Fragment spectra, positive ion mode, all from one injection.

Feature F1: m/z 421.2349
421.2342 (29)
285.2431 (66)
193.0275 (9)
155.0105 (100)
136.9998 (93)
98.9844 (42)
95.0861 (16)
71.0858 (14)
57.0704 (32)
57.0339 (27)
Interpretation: Likely the lipid LPG 14:0 (C20H41O9P, [M+H-2H2O]+). Retention time: 350 s.
Peak formulas, by exact mass: 57.0339 C3H5O+; 57.0704 C4H9+; 71.0858 C5H11+; 95.0861 C7H11+; 98.9844 H4O4P+; 136.9998 C3H6O4P+; 155.0105 C3H8O5P+; 285.2431 C17H33O3+; 421.2342 precursor

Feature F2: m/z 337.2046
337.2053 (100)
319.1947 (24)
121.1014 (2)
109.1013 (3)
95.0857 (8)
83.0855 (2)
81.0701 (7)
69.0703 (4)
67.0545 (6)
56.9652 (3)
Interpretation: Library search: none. Ranked ion formulas (unconfirmed): C16H33O5S+ 0.25. Losses from the precursor: H2O to 319.1947. Fragments with one fitting formula: 121.1014 C9H13+, 109.1013 C8H13+, 95.0857 C7H11+, 83.0855 C6H11+, 81.0701 C6H9+, 69.0703 C5H9+, 67.0545 C5H7+. Retention time: 385 s.

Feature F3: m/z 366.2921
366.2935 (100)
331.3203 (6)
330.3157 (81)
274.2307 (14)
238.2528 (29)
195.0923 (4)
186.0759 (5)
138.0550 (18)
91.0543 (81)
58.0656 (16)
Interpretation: Tentative composition C23H41ClN+. Retention time: 386 s.
Peak formulas, by exact mass: 58.0656 C3H8N+; 91.0543 C7H7+; 238.2528 C16H32N+; 274.2307 C16H33ClN+ loss of C7H8; 330.3157 C23H40N+ loss of HCl; 366.2935 precursor

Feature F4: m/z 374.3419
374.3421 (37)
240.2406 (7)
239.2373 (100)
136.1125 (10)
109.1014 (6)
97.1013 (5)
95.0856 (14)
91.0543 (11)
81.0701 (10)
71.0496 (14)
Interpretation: Ion C25H44NO+, likely [M]+ of C25H44NO; structure open. Likely class: Benzene and substituted derivatives. Retention time: 391 s.
Peak formulas, by exact mass: 71.0496 C4H7O+; 81.0701 C6H9+; 91.0543 C7H7+; 95.0856 C7H11+; 97.1013 C7H13+; 109.1014 C8H13+; 136.1125 C9H14N+; 239.2373 C16H31O+; 374.3421 precursor
Candidates for C25H44NO [M]+, with the chance of each: CCCCCCCCCCCC(=O)CCCC[N+](C)(C)Cc1ccccc1 (in silico) 15%; CCCCCCCCCCCCC(=O)CCC[N+](C)(C)Cc1ccccc1 (in silico) 6%; other 79%

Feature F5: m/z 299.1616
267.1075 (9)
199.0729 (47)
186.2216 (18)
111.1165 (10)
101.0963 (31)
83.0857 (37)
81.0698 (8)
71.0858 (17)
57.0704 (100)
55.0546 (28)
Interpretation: [M+H]+ of C12H27O6P, probably Bis(2-butoxyethyl) hydrogen phosphate, CCCCOCCOP(=O)(O)OCCOCCCC. Likely class: Organic phosphoric acids and derivatives. Retention time: 395 s.
Peak formulas, by exact mass: 55.0546 C4H7+; 57.0704 C4H9+ (*CCCC); 71.0858 C5H11+; 81.0698 C6H9+; 83.0857 C6H11+; 101.0963 C6H13O+ (*CCOCCCC); 111.1165 C8H15+; 199.0729 C6H16O5P+ (*OP(=O)(O)OCCOCCCC)
Candidates for C12H27O6P [M+H]+, with the chance of each: Bis(2-butoxyethyl) hydrogen phosphate, CCCCOCCOP(=O)(O)OCCOCCCC 77%; bis[2-(2-methylpropoxy)ethyl] hydrogen phosphate, CC(C)COCCOP(=O)(O)OCCOCC(C)C 5%; other 18%

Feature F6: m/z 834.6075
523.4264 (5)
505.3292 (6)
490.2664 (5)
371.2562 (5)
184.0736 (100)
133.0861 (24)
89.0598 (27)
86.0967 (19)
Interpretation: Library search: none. Formula: undetermined. Fragments with one fitting formula: 133.0861 C6H13O3+, 89.0598 C4H9O2+, 86.0967 C5H12N+. Possible markers: 133.0861 (polyethylene glycol unit), 89.0598 (polyethylene glycol unit). Retention time: 431 s.

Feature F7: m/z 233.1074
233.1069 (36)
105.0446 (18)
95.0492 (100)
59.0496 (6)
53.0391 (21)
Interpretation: Ion C16H13N2+, likely [M+H]+ of C16H12N2; structure open. Some main peaks are unassigned, so the spectrum may be mixed. Retention time: 436 s.

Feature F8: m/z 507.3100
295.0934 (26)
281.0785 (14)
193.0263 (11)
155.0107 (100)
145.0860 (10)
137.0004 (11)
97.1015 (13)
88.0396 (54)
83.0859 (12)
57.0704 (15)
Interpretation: Tentative composition C25H48O8P+. Likely class: Glycerophospholipids. Retention time: 441 s.
Peak formulas, by exact mass: 57.0704 C4H9+; 83.0859 C6H11+; 97.1015 C7H13+; 137.0004 C3H6O4P+; 145.0860 C7H13O3+; 155.0107 C3H8O5P+; 193.0263 C6H10O5P+; 281.0785 C10H18O7P+; 295.0934 C11H20O7P+

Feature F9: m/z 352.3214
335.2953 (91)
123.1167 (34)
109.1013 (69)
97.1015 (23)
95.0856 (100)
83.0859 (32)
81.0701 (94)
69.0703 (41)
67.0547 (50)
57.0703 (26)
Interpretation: Tentatively the lipid FA 22:3 (C22H38O2, [M+NH4]+). Retention time: 450 s.
Peak formulas, by exact mass: 57.0703 C4H9+; 67.0547 C5H7+; 69.0703 C5H9+; 81.0701 C6H9+; 83.0859 C6H11+; 95.0856 C7H11+; 97.1015 C7H13+; 109.1013 C8H13+; 123.1167 C9H15+; 335.2953 C22H39O2+ loss of NH3

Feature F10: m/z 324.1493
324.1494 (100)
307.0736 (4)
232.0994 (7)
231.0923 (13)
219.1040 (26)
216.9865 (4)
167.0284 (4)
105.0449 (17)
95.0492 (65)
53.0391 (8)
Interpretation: The ion is C22H18N3+. Retention time: 464 s.
Peak formulas, by exact mass: 53.0391 C4H5+; 105.0449 C6H5N2+; 219.1040 C16H13N+•; 231.0923 C16H11N2+ loss of C6H7N; 232.0994 C16H12N2+•; 324.1494 precursor

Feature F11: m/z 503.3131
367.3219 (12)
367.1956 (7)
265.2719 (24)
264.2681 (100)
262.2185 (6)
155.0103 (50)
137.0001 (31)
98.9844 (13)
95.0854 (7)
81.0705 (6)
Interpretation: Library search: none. Formula: undetermined. Fragments with one fitting formula: 95.0854 C7H11+, 81.0705 C6H9+. Retention time: 464 s.

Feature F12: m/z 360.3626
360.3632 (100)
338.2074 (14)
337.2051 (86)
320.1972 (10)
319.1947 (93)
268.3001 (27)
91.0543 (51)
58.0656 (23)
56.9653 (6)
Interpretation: The ion is C25H46N+. This scan alone may not settle the call. Retention time: 473 s.

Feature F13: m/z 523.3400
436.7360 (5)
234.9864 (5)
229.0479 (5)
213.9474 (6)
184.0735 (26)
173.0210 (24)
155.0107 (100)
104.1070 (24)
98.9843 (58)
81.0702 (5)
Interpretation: Ion C26H52O8P+, likely [M+H]+ of C26H51O8P; structure open. Likely class: Glycerophospholipids. Retention time: 482 s.
Peak formulas, by exact mass: 81.0702 C6H9+; 98.9843 H4O4P+; 155.0107 C3H8O5P+; 173.0210 C3H10O6P+; 184.0735 C9H12O4+•; 229.0479 C6H14O7P+

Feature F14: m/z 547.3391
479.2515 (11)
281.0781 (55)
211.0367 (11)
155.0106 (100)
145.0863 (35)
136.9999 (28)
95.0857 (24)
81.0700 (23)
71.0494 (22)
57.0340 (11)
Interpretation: Ion C28H52O8P+, likely [M+H]+ of C28H51O8P; structure open. Likely class: Glycerophospholipids. Retention time: 494 s.
Peak formulas, by exact mass: 57.0340 C3H5O+; 71.0494 C4H7O+; 81.0700 C6H9+; 95.0857 C7H11+; 136.9999 C3H6O4P+; 145.0863 C7H13O3+; 155.0106 C3H8O5P+; 211.0367 C6H12O6P+; 281.0781 C10H18O7P+

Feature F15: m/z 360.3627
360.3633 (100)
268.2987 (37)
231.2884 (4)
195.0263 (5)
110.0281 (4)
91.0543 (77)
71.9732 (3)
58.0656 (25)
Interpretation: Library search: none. Formula: undetermined. Fragments with one fitting formula: 91.0543 C7H7+, 58.0656 C3H8N+. Possible markers: 91.0543 (benzyl or tropylium). Retention time: 504 s.

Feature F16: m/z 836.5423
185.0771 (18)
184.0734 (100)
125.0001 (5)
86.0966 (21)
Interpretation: Ion C46H79NO10P+, likely [M+H]+ of C46H78NO10P; structure open. Likely class: Glycerophospholipids. This scan alone may not settle the call. Retention time: 509 s.
Peak formulas, by exact mass: 86.0966 C5H12N+; 125.0001 C2H6O4P+; 184.0734 C5H15NO4P+

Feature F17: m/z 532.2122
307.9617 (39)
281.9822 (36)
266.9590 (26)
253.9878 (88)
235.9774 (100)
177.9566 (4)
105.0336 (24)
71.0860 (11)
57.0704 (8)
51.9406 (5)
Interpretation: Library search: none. Formula: undetermined. Fragments with one fitting formula: 71.0860 C5H11+, 57.0704 C4H9+. Retention time: 543 s.

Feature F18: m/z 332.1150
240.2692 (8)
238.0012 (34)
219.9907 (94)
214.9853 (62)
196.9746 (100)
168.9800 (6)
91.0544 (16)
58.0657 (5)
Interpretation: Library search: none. Formula: undetermined. Fragments with one fitting formula: 91.0544 C7H7+, 58.0657 C3H8N+. Possible markers: 91.0544 (benzyl or tropylium). Retention time: 543 s.

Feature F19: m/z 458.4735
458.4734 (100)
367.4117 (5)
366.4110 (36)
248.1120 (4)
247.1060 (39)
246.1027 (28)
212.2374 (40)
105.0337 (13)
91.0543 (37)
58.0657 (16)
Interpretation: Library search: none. Formula: undetermined. Fragments with one fitting formula: 91.0543 C7H7+, 58.0657 C3H8N+. Possible markers: 91.0543 (benzyl or tropylium). Retention time: 543 s.

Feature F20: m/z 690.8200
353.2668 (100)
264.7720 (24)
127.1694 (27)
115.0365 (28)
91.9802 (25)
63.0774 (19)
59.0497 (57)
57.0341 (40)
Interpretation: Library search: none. Formula: undetermined. Fragments with one fitting formula: 59.0497 C3H7O+, 57.0341 C3H5O+. Retention time: 620 s.

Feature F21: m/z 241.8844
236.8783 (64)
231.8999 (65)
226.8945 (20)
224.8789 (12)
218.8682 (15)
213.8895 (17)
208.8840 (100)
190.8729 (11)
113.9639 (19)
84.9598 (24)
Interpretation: Likely inorganic or metal-containing ion. Retention time: 721 s.

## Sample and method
Organism: Mus musculus
Instrument: Q Exactive
Run details: extract: methanol-water (1:1); method: reverse phase C18, positive ESI, Q Exactive
Study: ABX 3D Mouse Plates 1-16
MassIVE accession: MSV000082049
